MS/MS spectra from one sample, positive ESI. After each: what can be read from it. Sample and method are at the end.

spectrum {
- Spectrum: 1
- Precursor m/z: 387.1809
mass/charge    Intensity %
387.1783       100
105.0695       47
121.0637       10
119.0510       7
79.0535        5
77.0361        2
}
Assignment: Likely formula C22H26O6 ([M+H]+, ion C22H27O6+). (p = 0.74). RT = 36 s.
Peak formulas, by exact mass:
  387.1783 = C22H27O6+ (precursor)
  105.0695 = C8H9+
  79.0535 = C6H7+
Ranked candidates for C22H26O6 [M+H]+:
  Cc1ccc(C2OC3COC(c4ccc(C)cc4)OC3C(C(O)CO)O2)cc1: 44%
  Cc1ccc(C2OC3COC(c4ccccc4C)OC3C(C(O)CO)O2)cc1: 3%
  none of these: 53%

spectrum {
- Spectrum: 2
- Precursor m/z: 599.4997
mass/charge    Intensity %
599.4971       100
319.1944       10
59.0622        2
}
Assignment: Tentative composition C34H67N2O6+. Another ion of the same compound would help confirm this. RT = 106 s

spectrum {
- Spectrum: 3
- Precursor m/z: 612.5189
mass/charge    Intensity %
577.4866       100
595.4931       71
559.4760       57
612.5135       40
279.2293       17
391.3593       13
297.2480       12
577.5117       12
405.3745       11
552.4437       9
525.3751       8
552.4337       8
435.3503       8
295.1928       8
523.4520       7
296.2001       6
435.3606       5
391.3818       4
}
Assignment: Likely formula C36H66O6 ([M+NH4]+, ion C36H70NO6+). (p = 0.84). RT = 135 s.
Peak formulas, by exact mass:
  612.5135 = C36H70NO6+ (precursor)
  595.4931 = C36H67O6+ (NH3 lost)
  577.4866 = C36H65O5+ (H2O + NH3 lost)
  559.4760 = C36H63O4+ (2 H2O + NH3 lost)
  523.4520 = C36H59O2+ (H11NO4 lost)
  405.3745 = C27H49O2+
  391.3593 = C26H47O2+
  296.2001 = C20H26NO+

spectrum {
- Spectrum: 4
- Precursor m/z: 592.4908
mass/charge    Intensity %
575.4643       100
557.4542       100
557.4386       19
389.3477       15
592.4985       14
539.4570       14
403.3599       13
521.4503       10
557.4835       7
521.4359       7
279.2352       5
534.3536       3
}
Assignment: Precursor loses NH3 to 575.4643, H2O + NH3 to 557.4542. Formula: undetermined. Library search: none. RT = 158 s

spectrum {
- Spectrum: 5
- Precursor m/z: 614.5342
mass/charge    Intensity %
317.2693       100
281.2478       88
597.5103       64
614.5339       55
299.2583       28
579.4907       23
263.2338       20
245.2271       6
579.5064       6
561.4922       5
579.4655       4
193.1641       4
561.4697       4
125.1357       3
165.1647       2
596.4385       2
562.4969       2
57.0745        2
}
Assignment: Likely formula C36H68O6 ([M+NH4]+, ion C36H72NO6+). (p = 0.89). RT = 170 s.
Peak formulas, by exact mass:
  614.5339 = C36H72NO6+ (precursor)
  597.5103 = C36H69O6+ (NH3 lost)
  317.2693 = C18H37O4+
  299.2583 = C18H35O3+
  281.2478 = C18H33O2+
  245.2271 = C18H29+

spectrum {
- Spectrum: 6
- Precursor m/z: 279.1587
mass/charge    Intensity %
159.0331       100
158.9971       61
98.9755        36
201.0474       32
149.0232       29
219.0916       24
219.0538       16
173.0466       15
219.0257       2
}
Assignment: Likely calcium adduct ion: CaC10H27N2O4+. (p = 0.73). RT = 211 s

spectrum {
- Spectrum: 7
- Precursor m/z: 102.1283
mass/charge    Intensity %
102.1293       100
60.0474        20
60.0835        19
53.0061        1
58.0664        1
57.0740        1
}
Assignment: Tentative composition C6H16N+. RT = 455 s

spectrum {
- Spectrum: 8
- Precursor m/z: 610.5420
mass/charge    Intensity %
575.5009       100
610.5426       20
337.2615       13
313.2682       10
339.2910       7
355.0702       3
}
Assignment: Likely formula C37H68O5 ([M+NH4]+, ion C37H72NO5+). Likely class: Glycerolipids. (p = 0.81). RT = 461 s.
Peak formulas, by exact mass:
  610.5426 = C37H72NO5+ (precursor)
  575.5009 = C37H67O4+ (H2O + NH3 lost)
  339.2910 = C21H39O3+
  337.2615 = C20H35NO3+•

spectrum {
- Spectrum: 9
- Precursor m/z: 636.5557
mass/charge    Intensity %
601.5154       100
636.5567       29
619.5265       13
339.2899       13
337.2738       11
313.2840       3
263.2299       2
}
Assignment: Tentative composition C39H74NO5+. Another ion of the same compound would help confirm this. RT = 466 s

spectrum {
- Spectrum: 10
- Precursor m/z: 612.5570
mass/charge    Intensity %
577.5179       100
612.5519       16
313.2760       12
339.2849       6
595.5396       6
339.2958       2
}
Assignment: Likely formula C37H70O5 ([M+NH4]+, ion C37H74NO5+). Likely class: Glycerolipids. (p = 0.90). RT = 485 s.
Peak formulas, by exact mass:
  612.5519 = C37H74NO5+ (precursor)
  577.5179 = C37H69O4+ (H2O + NH3 lost)
  313.2760 = C19H37O3+

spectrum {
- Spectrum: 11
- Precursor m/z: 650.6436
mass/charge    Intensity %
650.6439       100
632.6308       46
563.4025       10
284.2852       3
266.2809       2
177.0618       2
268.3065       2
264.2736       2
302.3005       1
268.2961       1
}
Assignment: Tentative composition C42H84NO3+. RT = 518 s

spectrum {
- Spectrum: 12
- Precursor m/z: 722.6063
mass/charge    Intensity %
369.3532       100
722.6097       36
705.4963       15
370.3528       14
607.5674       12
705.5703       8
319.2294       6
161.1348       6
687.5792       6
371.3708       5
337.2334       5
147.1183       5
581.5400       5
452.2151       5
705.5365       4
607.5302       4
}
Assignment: Probably CE 20:4;O2, C47H76O4, as [M+NH4]+. This scan alone may not settle the call. (p = 0.84). RT = 525 s.
Peak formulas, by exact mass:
  722.6097 = C47H80NO4+ (precursor)
  607.5674 = C39H75O4+
  369.3532 = C27H45+

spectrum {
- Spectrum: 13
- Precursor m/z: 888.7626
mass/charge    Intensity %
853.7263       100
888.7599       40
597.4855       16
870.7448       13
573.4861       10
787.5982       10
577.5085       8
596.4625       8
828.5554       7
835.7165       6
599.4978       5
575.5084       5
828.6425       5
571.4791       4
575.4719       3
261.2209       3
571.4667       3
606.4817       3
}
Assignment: Likely formula C55H98O7 ([M+NH4]+, ion C55H102NO7+). This scan alone may not settle the call. (p = 0.72). RT = 534 s.
Peak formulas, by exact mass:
  888.7599 = C55H102NO7+ (precursor)
  853.7263 = C55H97O6+ (H2O + NH3 lost)
  835.7165 = C55H95O5+ (2 H2O + NH3 lost)
  573.4861 = C37H65O4+

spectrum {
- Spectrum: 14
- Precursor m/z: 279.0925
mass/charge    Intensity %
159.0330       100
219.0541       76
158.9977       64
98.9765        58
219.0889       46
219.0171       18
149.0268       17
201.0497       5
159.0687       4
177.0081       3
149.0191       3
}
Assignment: Likely metal adduct ion. (p = 0.62). RT = 1078 s

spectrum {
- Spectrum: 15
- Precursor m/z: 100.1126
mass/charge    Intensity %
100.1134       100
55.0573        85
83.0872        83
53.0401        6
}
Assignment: Composition C6H14N+; not identified further. RT = 1093 s

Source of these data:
Method: positive mode
Run type: pooled QC
Project: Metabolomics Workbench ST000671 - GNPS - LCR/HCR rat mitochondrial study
